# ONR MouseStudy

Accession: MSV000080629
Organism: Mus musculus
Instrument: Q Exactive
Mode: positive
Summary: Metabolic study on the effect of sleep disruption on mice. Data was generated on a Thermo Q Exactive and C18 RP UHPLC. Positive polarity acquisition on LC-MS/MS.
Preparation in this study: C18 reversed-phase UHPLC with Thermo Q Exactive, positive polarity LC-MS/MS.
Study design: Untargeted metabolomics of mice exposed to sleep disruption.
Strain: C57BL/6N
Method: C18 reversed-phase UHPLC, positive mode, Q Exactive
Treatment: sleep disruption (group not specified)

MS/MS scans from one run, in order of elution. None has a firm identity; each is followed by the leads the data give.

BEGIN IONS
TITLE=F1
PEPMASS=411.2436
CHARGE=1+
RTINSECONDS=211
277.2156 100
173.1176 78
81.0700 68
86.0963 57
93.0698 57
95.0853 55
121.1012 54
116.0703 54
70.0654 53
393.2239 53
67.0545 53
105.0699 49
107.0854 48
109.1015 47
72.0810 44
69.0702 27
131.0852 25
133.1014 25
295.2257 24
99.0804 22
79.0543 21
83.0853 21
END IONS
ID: Fragments with one fitting formula: 133.1014 C10H13+, 131.0852 C10H11+, 121.1012 C9H13+, 116.0703 C5H10NO2+, 109.1015 C8H13+, 107.0854 C8H11+, 105.0699 C8H9+, 95.0853 C7H11+, 93.0698 C7H9+, 86.0963 C5H12N+, 83.0853 C6H11+, 81.0700 C6H9+, 79.0543 C6H7+, 72.0810 C4H10N+, 70.0654 C4H8N+, 69.0702 C5H9+, 67.0545 C5H7+.

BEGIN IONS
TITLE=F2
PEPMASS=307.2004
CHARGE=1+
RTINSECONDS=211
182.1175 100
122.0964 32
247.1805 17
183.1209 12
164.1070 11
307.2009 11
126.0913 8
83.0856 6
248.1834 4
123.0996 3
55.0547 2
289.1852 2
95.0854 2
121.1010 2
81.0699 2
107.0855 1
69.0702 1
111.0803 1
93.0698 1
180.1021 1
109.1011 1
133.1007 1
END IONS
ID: Ion formula probably C17H27N2O3+. (p = 0.51).
Peak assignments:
  307.2009 C17H27N2O3+ (precursor)
  247.1805 C15H23N2O+ loss of C2H4O2
  182.1175 C10H16NO2+
  164.1070 C10H14NO+
  126.0913 C7H12NO+
  122.0964 C8H12N+
  83.0856 C6H11+

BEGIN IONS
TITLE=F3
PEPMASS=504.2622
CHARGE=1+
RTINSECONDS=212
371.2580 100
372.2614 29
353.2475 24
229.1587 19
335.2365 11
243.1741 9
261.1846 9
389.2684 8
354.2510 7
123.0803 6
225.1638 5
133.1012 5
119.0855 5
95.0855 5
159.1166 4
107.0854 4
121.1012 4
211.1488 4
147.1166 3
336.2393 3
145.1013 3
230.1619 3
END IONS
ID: Ion formula C24H42NO8S+; adduct and structure open.

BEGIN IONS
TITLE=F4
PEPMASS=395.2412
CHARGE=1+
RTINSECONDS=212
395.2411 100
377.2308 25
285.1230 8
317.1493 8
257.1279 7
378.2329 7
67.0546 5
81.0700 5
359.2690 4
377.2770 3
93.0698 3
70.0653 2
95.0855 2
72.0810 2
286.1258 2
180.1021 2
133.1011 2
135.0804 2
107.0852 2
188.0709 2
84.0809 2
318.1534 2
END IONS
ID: Ion formula probably C20H36NaO6+. This scan alone may not settle the call.

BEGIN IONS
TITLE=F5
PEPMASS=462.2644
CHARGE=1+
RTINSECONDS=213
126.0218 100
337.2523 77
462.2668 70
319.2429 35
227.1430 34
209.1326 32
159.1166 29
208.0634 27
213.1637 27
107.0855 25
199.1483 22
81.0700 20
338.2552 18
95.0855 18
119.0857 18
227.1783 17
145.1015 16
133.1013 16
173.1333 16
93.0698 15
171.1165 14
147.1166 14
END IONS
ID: Ion formula probably C26H40NO4S+. Possibly formed in the source. (p = 0.64).
Peak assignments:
  462.2668 C26H40NO4S+ (precursor)
  337.2523 C24H33O+
  319.2429 C24H31+
  227.1783 C17H23+
  227.1430 C16H19O+
  213.1637 C16H21+
  209.1326 C16H17+
  208.0634 C7H14NO4S+
  199.1483 C15H19+
  173.1333 C13H17+
  171.1165 C13H15+
  159.1166 C12H15+
  147.1166 C11H15+
  145.1015 C11H13+
  133.1013 C10H13+
  126.0218 C2H8NO3S+
  119.0857 C9H11+
  107.0855 C8H11+
  95.0855 C7H11+
  93.0698 C7H9+
  81.0700 C6H9+

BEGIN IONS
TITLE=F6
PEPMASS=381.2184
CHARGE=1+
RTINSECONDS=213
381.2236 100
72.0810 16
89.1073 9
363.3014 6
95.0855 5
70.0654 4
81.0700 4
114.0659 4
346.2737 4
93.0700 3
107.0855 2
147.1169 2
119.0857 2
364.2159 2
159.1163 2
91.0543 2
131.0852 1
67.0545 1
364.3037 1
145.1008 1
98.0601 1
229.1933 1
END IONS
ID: Fragments with one fitting formula: 147.1169 C11H15+, 145.1008 C11H13+, 131.0852 C10H11+, 119.0857 C9H11+, 107.0855 C8H11+, 95.0855 C7H11+, 93.0700 C7H9+, 91.0543 C7H7+, 89.1073 C4H13N2+, 81.0700 C6H9+, 72.0810 C4H10N+, 70.0654 C4H8N+, 67.0545 C5H7+.

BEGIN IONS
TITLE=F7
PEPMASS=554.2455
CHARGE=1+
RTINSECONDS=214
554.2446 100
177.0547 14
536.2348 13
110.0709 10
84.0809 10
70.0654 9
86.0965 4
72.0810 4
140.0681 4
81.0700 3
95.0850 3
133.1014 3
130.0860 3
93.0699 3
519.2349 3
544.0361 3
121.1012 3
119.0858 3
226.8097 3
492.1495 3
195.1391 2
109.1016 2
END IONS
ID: Mass differences fit H2O to 536.2348. Fragments with one fitting formula: 133.1014 C10H13+, 121.1012 C9H13+, 119.0858 C9H11+, 109.1016 C8H13+, 95.0850 C7H11+, 93.0699 C7H9+, 86.0965 C5H12N+, 84.0809 C5H10N+, 81.0700 C6H9+, 72.0810 C4H10N+, 70.0654 C4H8N+. Tentative formulas, best first: C27H37N3NaO8+ 0.17.

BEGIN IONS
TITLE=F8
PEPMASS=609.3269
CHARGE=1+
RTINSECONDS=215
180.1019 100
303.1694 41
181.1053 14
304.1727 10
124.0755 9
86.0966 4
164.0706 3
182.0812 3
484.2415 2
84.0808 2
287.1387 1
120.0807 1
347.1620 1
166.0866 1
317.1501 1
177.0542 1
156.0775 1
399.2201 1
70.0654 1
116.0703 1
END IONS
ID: Ion formula probably C33H45N4O7+. Class: Tetrapyrroles and derivatives. (p = 0.87).
Peak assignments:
  303.1694 C17H23N2O3+
  180.1019 C10H14NO2+
  124.0755 C7H10NO+
  86.0966 C5H12N+

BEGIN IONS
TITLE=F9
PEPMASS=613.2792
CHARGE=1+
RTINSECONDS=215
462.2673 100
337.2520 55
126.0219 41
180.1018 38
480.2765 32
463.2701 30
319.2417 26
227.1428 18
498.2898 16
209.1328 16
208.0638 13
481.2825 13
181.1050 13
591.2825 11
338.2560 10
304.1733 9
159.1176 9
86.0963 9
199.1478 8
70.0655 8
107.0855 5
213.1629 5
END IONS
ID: [M+NH4]+ of C26H45NO10S2; a weak lead is 3-Sulfocholyltaurine, CC(CCC(=O)NCCS(=O)(=O)O)C1CCC2C3C(O)CC4CC(OS(=O)(=O)O)CCC4(C)C3CC(O)C12C or something close to it. Class: Steroids and steroid derivatives. (p = 0.52).
Possible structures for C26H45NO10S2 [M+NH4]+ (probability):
  3-Sulfocholyltaurine, CC(CCC(=O)NCCS(=O)(=O)O)C1CCC2C3C(O)CC4CC(OS(=O)(=O)O)CCC4(C)C3CC(O)C12C 0.28
  CC(CCC(=O)NCCS(=O)(=O)O)C1CCC2C3C(OS(=O)(=O)O)CC4CC(O)CCC4(C)C3CC(O)C12C 0.14
  CC(CCC(=O)NCCS(=O)(=O)O)C1CCC2C3C(O)CC4CC(O)CCC4(C)C3CC(OS(=O)(=O)O)C12C (in silico) 0.03
  none of these 0.55
Peak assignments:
  498.2898 C23H48NO6S2+
  227.1428 C16H19O+
  213.1629 C16H21+
  208.0638 C7H14NO4S+
  199.1478 C15H19+
  180.1018 C10H14NO2+
  159.1176 C12H15+
  126.0219 C2H8NO3S+
  107.0855 C8H11+
  86.0963 C5H12N+
  70.0655 C4H8N+

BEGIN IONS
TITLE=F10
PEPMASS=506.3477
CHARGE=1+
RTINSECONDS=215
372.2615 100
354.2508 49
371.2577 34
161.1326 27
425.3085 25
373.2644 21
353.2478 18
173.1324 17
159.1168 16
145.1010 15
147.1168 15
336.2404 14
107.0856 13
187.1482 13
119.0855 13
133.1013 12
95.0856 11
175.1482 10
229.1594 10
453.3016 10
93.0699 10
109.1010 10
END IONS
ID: C29H48NO6+; most likely C29H44O6 as [M+NH4]+. No structure assigned. This scan alone may not settle the call. (p = 0.80).
Peak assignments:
  453.3016 C29H41O4+ loss of 2 H2O + NH3
  371.2577 C24H35O3+
  336.2404 C16H34NO6+
  229.1594 C16H21O+
  187.1482 C14H19+
  175.1482 C13H19+
  173.1324 C13H17+
  161.1326 C12H17+
  159.1168 C12H15+
  147.1168 C11H15+
  145.1010 C11H13+
  133.1013 C10H13+
  119.0855 C9H11+
  109.1010 C8H13+
  107.0856 C8H11+
  95.0856 C7H11+
  93.0699 C7H9+

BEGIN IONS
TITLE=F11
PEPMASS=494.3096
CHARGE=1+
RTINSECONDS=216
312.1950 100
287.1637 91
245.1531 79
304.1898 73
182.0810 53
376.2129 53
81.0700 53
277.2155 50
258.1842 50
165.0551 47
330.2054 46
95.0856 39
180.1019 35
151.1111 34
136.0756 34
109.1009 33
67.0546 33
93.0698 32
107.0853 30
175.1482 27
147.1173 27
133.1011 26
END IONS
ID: C27H44NO7+; most likely C27H43NO7 as [M+H]+. No structure assigned. This scan alone may not settle the call. (p = 0.82).
Peak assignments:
  376.2129 C21H30NO5+
  330.2054 C20H28NO3+
  312.1950 C17H28O5+•
  304.1898 C18H26NO3+
  287.1637 C18H23O3+
  277.2155 C18H29O2+
  258.1842 C17H24NO+
  245.1531 C16H21O2+
  182.0810 C9H12NO3+
  180.1019 C10H14NO2+
  175.1482 C13H19+
  165.0551 C9H9O3+
  151.1111 C10H15O+
  147.1173 C11H15+
  136.0756 C8H10NO+
  133.1011 C10H13+
  109.1009 C8H13+
  107.0853 C8H11+
  95.0856 C7H11+
  93.0698 C7H9+
  81.0700 C6H9+
  67.0546 C5H7+

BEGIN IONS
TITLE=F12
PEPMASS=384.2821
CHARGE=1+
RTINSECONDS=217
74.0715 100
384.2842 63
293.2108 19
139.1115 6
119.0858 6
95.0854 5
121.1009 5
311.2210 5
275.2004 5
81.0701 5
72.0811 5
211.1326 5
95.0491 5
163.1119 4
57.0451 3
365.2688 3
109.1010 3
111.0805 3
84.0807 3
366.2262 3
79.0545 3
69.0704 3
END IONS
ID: Ion formula probably C20H38N3O4+. (p = 0.50).
Peak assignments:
  384.2842 C20H38N3O4+ (precursor)
  311.2210 C18H31O4+ loss of C2H7N3
  293.2108 C18H29O3+ loss of C2H9N3O
  275.2004 C18H27O2+
  211.1326 C12H19O3+
  163.1119 C11H15O+
  139.1115 C9H15O+
  121.1009 C9H13+
  119.0858 C9H11+
  95.0854 C7H11+
  95.0491 C6H7O+
  81.0701 C6H9+
  72.0811 C4H10N+

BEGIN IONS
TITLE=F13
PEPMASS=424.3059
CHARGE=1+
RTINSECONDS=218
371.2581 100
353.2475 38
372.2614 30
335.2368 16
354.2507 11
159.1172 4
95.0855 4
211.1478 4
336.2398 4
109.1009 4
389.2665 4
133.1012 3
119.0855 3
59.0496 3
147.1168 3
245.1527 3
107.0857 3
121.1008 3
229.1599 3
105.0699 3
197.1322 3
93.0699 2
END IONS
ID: Likely 3-Dehydrocholic acid, CC(CCC(=O)O)C1CCC2C3C(O)CC4CC(=O)CCC4(C)C3CC(O)C12C or a close isomer (C24H38O5, [M+NH4]+). Class: Steroids and steroid derivatives. This scan alone may not settle the call. (p = 0.78).
Possible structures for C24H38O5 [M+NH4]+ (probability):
  3-Dehydrocholic acid, CC(CCC(=O)O)C1CCC2C3C(O)CC4CC(=O)CCC4(C)C3CC(O)C12C 0.48
  6alpha,7alpha-Dihydroxy-3-oxo-5beta-cholan-24-oic Acid, CC(CCC(=O)O)C1CCC2C3C(O)C(O)C4CC(=O)CCC4(C)C3CCC12C 0.05
  6beta,12alpha-Dihydroxy-3-oxo-5beta-cholan-24-oic Acid, CC(CCC(=O)O)C1CCC2C3CC(O)C4CC(=O)CCC4(C)C3CC(O)C12C 0.05
  CC(CCC(=O)O)C1CCC2C3CCC4CC(O)CC(=O)C4(C)C3CC(O)C12C 0.04
  none of these 0.38
Peak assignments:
  371.2581 C24H35O3+ loss of 2 H2O + NH3
  353.2475 C24H33O2+ loss of H9NO3
  335.2368 C24H31O+ loss of H11NO4
  159.1172 C12H15+

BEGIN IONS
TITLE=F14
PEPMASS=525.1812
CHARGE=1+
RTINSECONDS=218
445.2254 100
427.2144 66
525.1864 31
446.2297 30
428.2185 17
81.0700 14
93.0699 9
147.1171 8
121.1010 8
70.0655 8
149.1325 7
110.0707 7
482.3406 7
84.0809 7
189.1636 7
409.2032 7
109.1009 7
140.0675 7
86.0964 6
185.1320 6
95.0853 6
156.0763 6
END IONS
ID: Mass differences fit SO3 to 445.2254. Fragments with one fitting formula: 149.1325 C11H17+, 147.1171 C11H15+, 121.1010 C9H13+, 109.1009 C8H13+, 95.0853 C7H11+, 93.0699 C7H9+, 86.0964 C5H12N+, 84.0809 C5H10N+, 81.0700 C6H9+, 70.0655 C4H8N+.

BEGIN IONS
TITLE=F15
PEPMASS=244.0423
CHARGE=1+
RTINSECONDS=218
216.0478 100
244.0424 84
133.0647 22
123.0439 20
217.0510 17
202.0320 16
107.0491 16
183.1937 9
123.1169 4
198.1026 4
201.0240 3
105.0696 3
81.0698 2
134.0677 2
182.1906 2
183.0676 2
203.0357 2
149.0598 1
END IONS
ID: Ion formula probably C13H10NO2S+. (p = 0.78).
Peak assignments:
  244.0424 C13H10NO2S+ (precursor)
  216.0478 C12H10NOS+ loss of CO
  202.0320 C11H8NOS+ loss of C2H2O
  123.0439 C7H7O2+
  107.0491 C7H7O+

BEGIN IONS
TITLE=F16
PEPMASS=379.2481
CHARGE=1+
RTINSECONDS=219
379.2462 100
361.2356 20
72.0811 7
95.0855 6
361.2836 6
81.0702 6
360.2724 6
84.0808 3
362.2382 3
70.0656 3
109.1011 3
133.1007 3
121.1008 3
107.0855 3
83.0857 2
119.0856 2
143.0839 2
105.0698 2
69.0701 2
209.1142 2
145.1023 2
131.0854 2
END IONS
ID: Fragments with one fitting formula: 145.1023 C11H13+, 133.1007 C10H13+, 131.0854 C10H11+, 121.1008 C9H13+, 119.0856 C9H11+, 109.1011 C8H13+, 107.0855 C8H11+, 105.0698 C8H9+, 95.0855 C7H11+, 84.0808 C5H10N+, 83.0857 C6H11+, 81.0702 C6H9+, 72.0811 C4H10N+, 70.0656 C4H8N+, 69.0701 C5H9+.

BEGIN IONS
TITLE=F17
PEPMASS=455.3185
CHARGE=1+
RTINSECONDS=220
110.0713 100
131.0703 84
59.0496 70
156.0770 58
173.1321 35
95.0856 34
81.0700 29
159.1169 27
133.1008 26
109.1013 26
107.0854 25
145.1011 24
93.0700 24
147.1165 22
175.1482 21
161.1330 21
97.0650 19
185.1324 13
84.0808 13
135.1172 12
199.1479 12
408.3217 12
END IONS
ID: Fragments with one fitting formula: 161.1330 C12H17+, 159.1169 C12H15+, 147.1165 C11H15+, 145.1011 C11H13+, 135.1172 C10H15+, 133.1008 C10H13+, 109.1013 C8H13+, 107.0854 C8H11+, 95.0856 C7H11+, 93.0700 C7H9+, 84.0808 C5H10N+, 81.0700 C6H9+, 59.0496 C3H7O+.

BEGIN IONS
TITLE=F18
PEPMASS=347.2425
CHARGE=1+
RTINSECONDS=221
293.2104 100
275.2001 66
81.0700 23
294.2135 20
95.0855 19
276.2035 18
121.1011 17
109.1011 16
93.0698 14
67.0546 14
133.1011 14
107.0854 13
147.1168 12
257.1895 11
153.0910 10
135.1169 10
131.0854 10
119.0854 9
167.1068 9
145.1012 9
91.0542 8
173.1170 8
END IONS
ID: C18H35O6+; most likely C18H34O6 as [M+H]+. No structure assigned. Class: Fatty Acyls. (p = 1.00).
Possible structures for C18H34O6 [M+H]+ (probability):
  Phloionic acid, O=C(O)CCCCCCCC(O)C(O)CCCCCCCC(=O)O 0.30
  none of these 0.70
Peak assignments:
  293.2104 C18H29O3+ loss of 3 H2O
  275.2001 C18H27O2+ loss of H8O4
  257.1895 C18H25O+ loss of H10O5
  173.1170 C9H17O3+
  167.1068 C10H15O2+
  153.0910 C9H13O2+
  147.1168 C11H15+
  145.1012 C11H13+
  135.1169 C10H15+
  133.1011 C10H13+
  131.0854 C10H11+
  121.1011 C9H13+
  119.0854 C9H11+
  109.1011 C8H13+
  107.0854 C8H11+
  95.0855 C7H11+
  93.0698 C7H9+
  91.0542 C7H7+
  81.0700 C6H9+
  67.0546 C5H7+

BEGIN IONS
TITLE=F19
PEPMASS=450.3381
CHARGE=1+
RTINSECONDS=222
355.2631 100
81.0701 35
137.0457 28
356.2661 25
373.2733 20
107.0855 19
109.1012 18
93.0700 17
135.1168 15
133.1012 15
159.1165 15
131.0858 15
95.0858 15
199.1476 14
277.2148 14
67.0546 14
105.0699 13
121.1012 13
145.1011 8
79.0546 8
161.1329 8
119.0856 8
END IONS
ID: Fragments with one fitting formula: 161.1329 C12H17+, 159.1165 C12H15+, 145.1011 C11H13+, 135.1168 C10H15+, 133.1012 C10H13+, 131.0858 C10H11+, 121.1012 C9H13+, 119.0856 C9H11+, 109.1012 C8H13+, 107.0855 C8H11+, 105.0699 C8H9+, 95.0858 C7H11+, 93.0700 C7H9+, 81.0701 C6H9+, 79.0546 C6H7+, 67.0546 C5H7+. Tentative formulas, best first: C30H44NO2+ 0.21.

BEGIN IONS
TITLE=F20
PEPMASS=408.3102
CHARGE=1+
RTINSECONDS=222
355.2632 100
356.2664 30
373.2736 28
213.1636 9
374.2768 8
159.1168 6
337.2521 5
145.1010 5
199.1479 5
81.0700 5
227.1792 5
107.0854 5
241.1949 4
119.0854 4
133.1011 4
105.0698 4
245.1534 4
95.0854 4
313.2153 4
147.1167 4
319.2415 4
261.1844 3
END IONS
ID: [M+NH4]+ of C24H38O4; a weak lead is 7alpha-hydroxy-3-oxo-5beta-cholan-24-oate, CC(CCC(=O)O)C1CCC2C3C(O)CC4CC(=O)CCC4(C)C3CCC12C or something close to it. Class: Steroids and steroid derivatives. (p = 0.69).
Possible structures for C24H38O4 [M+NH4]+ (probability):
  Apocholic acid, CC(CCC(=O)O)C1CCC2=C3CCC4CC(O)CCC4(C)C3CC(O)C21C 0.30
  7alpha-hydroxy-3-oxo-5beta-cholan-24-oate, CC(CCC(=O)O)C1CCC2C3C(O)CC4CC(=O)CCC4(C)C3CCC12C 0.12
  none of these 0.58
Peak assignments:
  373.2736 C24H37O3+ loss of H2O + NH3
  355.2632 C24H35O2+ loss of 2 H2O + NH3
  337.2521 C24H33O+ loss of H9NO3
  313.2153 C21H29O2+ loss of C3H13NO2
  213.1636 C16H21+
  199.1479 C15H19+
  159.1168 C12H15+
  145.1010 C11H13+
  133.1011 C10H13+
  119.0854 C9H11+
  107.0854 C8H11+
  105.0698 C8H9+
  95.0854 C7H11+
  81.0700 C6H9+

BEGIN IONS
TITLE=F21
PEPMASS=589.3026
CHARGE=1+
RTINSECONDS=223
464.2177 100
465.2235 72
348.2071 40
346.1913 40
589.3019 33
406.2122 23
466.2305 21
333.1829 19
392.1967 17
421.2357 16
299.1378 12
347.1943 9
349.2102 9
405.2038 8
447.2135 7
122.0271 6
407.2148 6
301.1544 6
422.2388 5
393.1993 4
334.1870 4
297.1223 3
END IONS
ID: C33H41N4O6+; most likely C33H40N4O6 as [M+H]+. No structure assigned. Class: Tetrapyrroles and derivatives. (p = 0.83).
Possible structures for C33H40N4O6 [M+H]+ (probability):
  CC=C1C(=CC2=NC(=Cc3[nH]c(CC4NC(=O)C(CC)=C4C)c(C)c3CCC(=O)O)C(CCC(=O)O)=C2C)NC(=O)C1C (in silico) 0.10
  none of these 0.90
Peak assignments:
  589.3019 C33H41N4O6+ (precursor)
  466.2305 C26H32N3O5+
  465.2235 C26H31N3O5+•
  464.2177 C26H30N3O5+
  447.2135 C28H31O5+
  406.2122 C24H28N3O3+
  392.1967 C23H26N3O3+
  348.2071 C22H26N3O+
  346.1913 C22H24N3O+
  301.1544 C17H21N2O3+
  299.1378 C17H19N2O3+

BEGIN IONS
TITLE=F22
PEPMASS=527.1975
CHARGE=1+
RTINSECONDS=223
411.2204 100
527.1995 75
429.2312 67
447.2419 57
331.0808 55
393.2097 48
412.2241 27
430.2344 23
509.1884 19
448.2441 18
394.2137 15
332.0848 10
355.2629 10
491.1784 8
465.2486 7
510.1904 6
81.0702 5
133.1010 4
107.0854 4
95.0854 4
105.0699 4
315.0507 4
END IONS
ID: Mass differences fit H2O to 509.1884, SO3 to 447.2419. Fragments with one fitting formula: 81.0702 C6H9+. Tentative formulas, best first: C23H35N4O6S2+ 0.09.
